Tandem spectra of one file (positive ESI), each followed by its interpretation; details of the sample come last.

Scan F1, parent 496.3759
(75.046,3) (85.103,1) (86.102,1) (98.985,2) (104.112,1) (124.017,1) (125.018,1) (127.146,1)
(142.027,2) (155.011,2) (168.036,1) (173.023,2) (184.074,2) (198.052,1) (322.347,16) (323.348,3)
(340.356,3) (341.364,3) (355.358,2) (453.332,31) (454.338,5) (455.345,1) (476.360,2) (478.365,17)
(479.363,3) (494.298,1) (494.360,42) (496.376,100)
Ion formula C25H55NO6P+; adduct and structure open. Elutes at 9.6 min.

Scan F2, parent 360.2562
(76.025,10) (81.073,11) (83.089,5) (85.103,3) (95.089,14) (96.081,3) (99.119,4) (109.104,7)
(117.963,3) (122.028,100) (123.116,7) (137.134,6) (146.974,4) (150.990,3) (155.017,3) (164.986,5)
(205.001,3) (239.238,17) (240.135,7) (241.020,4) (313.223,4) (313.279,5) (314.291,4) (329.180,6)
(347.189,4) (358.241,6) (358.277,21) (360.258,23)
Ion C19H38NO3S+, likely [M+H]+ of C19H37NO3S; structure open. Likely class: Carboxylic acids and derivatives. (p = 0.76). Elutes at 9.6 min.
Peak assignments: 122.028 C3H8NO2S+; 239.238 C16H31O+; 360.258 C19H38NO3S+ (precursor)
Structure candidates for C19H37NO3S [M+H]+, most likely first: 0.39 N-palmitoyl-cysteine, CCCCCCCCCCCCCCCC(=O)NC(CS)C(=O)O; 0.03 s-palmitoyl cysteine, CCCCCCCCCCCCCCCC(=O)SCC(N)C(=O)O; 0.58 none of these

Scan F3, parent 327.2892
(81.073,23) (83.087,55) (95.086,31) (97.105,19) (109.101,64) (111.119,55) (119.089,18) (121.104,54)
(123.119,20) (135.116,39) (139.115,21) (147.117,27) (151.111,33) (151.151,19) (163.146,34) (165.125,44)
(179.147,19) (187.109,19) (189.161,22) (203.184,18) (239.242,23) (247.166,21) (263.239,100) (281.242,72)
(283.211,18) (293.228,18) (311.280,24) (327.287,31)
Ion formula C20H39O3+; adduct and structure open. Much of the strong signal is not assigned to this ion. Elutes at 9.7 min.

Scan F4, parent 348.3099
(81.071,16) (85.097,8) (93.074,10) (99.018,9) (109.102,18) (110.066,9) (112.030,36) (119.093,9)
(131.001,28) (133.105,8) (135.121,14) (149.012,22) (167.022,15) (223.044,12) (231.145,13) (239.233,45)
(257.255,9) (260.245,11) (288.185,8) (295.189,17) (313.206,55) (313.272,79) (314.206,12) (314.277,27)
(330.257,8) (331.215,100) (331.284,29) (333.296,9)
Tentative composition C19H42NO4+. Much of the strong signal is not assigned to this ion. Elutes at 9.7 min.

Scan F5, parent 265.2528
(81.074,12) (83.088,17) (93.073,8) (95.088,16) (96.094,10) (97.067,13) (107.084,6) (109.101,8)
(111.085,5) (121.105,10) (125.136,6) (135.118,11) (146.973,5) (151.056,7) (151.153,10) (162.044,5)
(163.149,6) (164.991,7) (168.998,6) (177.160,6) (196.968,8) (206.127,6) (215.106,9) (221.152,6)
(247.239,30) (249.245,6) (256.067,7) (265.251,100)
By mass alone: 163.149 C12H19+, 109.101 C8H13+. Elutes at 9.7 min.

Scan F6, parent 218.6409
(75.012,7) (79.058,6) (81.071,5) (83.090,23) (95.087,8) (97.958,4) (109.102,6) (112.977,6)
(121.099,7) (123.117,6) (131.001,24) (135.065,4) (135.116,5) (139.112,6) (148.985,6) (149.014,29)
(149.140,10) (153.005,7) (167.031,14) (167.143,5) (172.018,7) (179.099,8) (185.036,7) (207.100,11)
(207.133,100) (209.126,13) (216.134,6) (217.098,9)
Unassigned. Elutes at 9.8 min.

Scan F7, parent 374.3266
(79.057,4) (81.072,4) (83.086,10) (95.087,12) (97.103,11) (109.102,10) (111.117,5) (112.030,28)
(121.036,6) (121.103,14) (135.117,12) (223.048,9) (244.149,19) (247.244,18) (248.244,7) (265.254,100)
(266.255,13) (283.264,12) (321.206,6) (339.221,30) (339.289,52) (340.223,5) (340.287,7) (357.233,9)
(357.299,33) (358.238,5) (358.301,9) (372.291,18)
Ion C21H44NO4+, likely [M+NH4]+ of C21H40O4; structure open. Likely class: Glycerolipids. A better scan would help confirm this. (p = 0.92). Elutes at 9.8 min.
Peak assignments: 83.086 C6H11+; 95.087 C7H11+; 109.102 C8H13+; 111.117 C8H15+; 121.103 C9H13+; 135.117 C10H15+; 247.244 C18H31+; 265.254 C18H33O+; 283.264 C18H35O2+ (C3H9NO2 lost); 339.289 C21H39O3+ (H2O + NH3 lost); 340.287 C20H38NO3+ (CH6O lost)

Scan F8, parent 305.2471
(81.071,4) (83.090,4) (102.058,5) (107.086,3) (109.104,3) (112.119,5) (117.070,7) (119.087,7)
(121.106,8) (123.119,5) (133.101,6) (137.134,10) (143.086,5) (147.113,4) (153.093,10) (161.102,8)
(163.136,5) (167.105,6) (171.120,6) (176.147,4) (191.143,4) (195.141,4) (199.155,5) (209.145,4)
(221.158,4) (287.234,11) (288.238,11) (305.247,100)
Ion formula C20H33O2+; adduct and structure open. Elutes at 9.8 min.

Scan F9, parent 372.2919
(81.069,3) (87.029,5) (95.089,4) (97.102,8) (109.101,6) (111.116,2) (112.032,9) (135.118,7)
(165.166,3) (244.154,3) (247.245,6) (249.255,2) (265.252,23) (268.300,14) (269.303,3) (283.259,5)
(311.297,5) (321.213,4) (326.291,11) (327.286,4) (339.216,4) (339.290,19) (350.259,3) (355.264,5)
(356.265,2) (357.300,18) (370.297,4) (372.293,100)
Tentative composition C21H42NO2S+. A better scan would help confirm this. Elutes at 9.8 min.

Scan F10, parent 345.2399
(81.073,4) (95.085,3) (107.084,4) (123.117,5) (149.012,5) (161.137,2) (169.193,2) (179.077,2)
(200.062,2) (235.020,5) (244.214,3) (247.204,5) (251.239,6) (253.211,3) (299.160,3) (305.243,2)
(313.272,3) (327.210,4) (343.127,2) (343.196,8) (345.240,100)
Ion formula C20H34NaO3+; adduct and structure open. This ion alone may not settle the call. Elutes at 9.9 min.

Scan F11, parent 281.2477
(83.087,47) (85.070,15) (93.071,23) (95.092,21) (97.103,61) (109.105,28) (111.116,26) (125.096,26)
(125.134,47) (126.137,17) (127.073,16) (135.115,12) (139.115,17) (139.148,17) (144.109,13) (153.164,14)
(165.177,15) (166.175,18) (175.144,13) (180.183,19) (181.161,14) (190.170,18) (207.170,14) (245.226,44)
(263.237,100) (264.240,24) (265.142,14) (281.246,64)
Losses from the precursor: 2 H2O to 245.226. By mass alone: 153.164 C11H21+, 93.071 C7H9+, 83.087 C6H11+. Elutes at 9.9 min.

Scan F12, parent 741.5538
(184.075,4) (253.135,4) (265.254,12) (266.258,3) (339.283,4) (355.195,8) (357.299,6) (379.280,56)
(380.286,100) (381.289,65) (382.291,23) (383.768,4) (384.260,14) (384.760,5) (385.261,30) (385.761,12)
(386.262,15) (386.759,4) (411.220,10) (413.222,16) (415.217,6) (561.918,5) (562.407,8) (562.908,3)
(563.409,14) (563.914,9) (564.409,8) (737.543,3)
Tentative composition C41H78N2O7P+. This ion alone may not settle the call. (p = 0.69). Elutes at 9.9 min.
Peak assignments: 184.075 C5H15NO4P+; 265.254 C18H33O+; 381.289 C18H42N2O4P+; 413.222 C20H34N2O5P+

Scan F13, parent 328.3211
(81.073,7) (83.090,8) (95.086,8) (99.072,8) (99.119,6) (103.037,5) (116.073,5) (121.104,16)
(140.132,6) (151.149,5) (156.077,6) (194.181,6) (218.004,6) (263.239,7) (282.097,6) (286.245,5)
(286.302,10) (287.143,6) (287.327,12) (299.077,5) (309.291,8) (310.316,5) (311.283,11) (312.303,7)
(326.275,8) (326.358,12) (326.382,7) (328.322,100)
Ion formula C20H42NO2+; adduct and structure open. Elutes at 10.0 min.

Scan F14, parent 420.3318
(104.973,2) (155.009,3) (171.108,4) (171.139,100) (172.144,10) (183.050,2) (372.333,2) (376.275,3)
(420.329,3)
Likely Triethylene glycol bis(2-ethylhexanoate), CCCCC(CC)C(=O)OCCOCCOCCOC(=O)C(CC)CCCC or a close isomer (C22H42O6, [M+NH4]+). A better scan would help confirm this. (p = 0.70). Elutes at 10.1 min.
Peak assignments: 171.139 C10H19O2+
Structure candidates for C22H42O6 [M+NH4]+, most likely first: 0.33 Triethylene glycol bis(2-ethylhexanoate), CCCCC(CC)C(=O)OCCOCCOCCOC(=O)C(CC)CCCC; 0.67 none of these

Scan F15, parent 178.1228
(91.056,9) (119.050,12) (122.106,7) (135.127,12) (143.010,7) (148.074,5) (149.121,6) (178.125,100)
Ion C11H16NO+, likely [M+H]+ of C11H15NO; structure open. Elutes at 10.1 min.

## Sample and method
Sample origin: Mus musculus
Acquired on: maXis
Sample metadata: strain: C57Bl/6; treatment: high-fat diet; material: feces; extract: ethanol-water (9:1); antibiotics: none; method: reverse phase C18, ESI positive, maXis Impact HD; health: SI, NASH, obese, CD8KO; genotype: Cd8a knockout; time: 11 months
Study: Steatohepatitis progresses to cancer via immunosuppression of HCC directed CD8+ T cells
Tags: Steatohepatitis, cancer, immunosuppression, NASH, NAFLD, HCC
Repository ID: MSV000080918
